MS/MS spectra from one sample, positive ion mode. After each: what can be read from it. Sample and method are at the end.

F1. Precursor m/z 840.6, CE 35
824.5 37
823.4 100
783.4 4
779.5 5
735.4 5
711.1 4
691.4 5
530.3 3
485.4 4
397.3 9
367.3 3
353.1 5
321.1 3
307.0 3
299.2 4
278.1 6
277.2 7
Best ion formula, uncertain: C42H82NO15+. The call may need more than this one scan. It comes off at 5256 s.

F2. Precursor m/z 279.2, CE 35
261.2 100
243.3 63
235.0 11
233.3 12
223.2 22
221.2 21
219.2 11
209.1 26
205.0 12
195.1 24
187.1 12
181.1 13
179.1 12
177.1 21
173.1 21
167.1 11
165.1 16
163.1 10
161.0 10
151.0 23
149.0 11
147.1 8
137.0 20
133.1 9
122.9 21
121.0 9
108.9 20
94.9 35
Best ion formula, uncertain: C18H31O2+. The call may need more than this one scan. It comes off at 5260 s.

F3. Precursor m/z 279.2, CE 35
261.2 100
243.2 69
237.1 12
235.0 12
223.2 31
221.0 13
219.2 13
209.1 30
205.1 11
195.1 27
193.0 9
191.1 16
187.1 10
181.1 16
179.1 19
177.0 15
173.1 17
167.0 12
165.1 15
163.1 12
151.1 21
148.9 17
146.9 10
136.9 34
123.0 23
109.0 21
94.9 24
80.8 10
Best ion formula, uncertain: C18H31O2+. The call may need more than this one scan. It comes off at 5263 s.

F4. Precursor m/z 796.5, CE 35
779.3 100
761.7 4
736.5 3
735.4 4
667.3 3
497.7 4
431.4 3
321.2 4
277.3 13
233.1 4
Best ion formula, uncertain: C40H78NO14+. The call may need more than this one scan. It comes off at 5264 s.

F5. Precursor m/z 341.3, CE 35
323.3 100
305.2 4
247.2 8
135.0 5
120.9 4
Best ion formula, uncertain: C23H33O2+. The call may need more than this one scan. It comes off at 5268 s.

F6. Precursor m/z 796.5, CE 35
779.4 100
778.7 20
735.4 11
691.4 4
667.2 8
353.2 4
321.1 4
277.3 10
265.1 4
Best ion formula, uncertain: C40H78NO14+. The call may need more than this one scan. It comes off at 5269 s.

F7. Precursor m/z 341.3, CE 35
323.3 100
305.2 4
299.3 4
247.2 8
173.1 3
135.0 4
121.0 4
Best ion formula, uncertain: C23H33O2+. The call may need more than this one scan. It comes off at 5273 s.

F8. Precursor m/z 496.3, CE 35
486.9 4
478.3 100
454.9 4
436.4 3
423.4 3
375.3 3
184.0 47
Best ion formula, uncertain: C24H51NO7P+. The call may need more than this one scan. It comes off at 5278 s.

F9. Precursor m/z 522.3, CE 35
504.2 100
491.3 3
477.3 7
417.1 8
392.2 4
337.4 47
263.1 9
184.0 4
Best ion formula, uncertain: C24H45NO9P+. The call may need more than this one scan. It comes off at 5281 s.

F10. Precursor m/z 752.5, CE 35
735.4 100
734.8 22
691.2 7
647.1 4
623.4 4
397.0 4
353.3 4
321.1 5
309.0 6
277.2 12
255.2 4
Best ion formula, uncertain: C38H74NO13+. The call may need more than this one scan. It comes off at 5286 s.

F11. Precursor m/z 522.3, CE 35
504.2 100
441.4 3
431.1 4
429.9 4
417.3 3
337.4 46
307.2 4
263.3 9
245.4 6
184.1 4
Best ion formula, uncertain: C24H45NO9P+. The call may need more than this one scan. It comes off at 5286 s.

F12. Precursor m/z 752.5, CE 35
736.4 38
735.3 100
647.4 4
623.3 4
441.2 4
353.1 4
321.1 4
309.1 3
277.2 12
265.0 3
Best ion formula, uncertain: C38H74NO13+. The call may need more than this one scan. It comes off at 5287 s.

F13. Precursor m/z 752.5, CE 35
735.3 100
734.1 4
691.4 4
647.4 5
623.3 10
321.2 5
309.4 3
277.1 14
Best ion formula, uncertain: C38H74NO13+. The call may need more than this one scan. It comes off at 5290 s.

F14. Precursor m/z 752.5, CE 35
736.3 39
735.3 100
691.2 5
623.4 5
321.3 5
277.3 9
Best ion formula, uncertain: C38H74NO13+. The call may need more than this one scan. It comes off at 5291 s.

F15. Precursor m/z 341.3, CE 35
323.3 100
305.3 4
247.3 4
Best ion formula, uncertain: C23H33O2+. The call may need more than this one scan. It comes off at 5299 s.

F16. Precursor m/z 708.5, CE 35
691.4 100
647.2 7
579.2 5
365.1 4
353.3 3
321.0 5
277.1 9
Best ion formula, uncertain: C36H70NO12+. The call may need more than this one scan. It comes off at 5304 s.

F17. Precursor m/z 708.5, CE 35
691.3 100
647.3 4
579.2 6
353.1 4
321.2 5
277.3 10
Best ion formula, uncertain: C36H70NO12+. The call may need more than this one scan. It comes off at 5308 s.

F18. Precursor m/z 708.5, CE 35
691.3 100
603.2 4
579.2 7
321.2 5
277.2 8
Best ion formula, uncertain: C36H70NO12+. The call may need more than this one scan. It comes off at 5312 s.

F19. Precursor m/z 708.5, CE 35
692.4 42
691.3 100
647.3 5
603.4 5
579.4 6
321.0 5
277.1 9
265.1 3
Best ion formula, uncertain: C36H70NO12+. The call may need more than this one scan. It comes off at 5312 s.

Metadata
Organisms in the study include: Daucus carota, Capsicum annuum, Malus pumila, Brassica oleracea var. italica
Acquired on: LTQ-FT (Thermo Fisher Scientific)
Sample: organism: Citrus sinensis; tissue: peeled fruit; isolate: KDRI2022_SE62_KP011
Title: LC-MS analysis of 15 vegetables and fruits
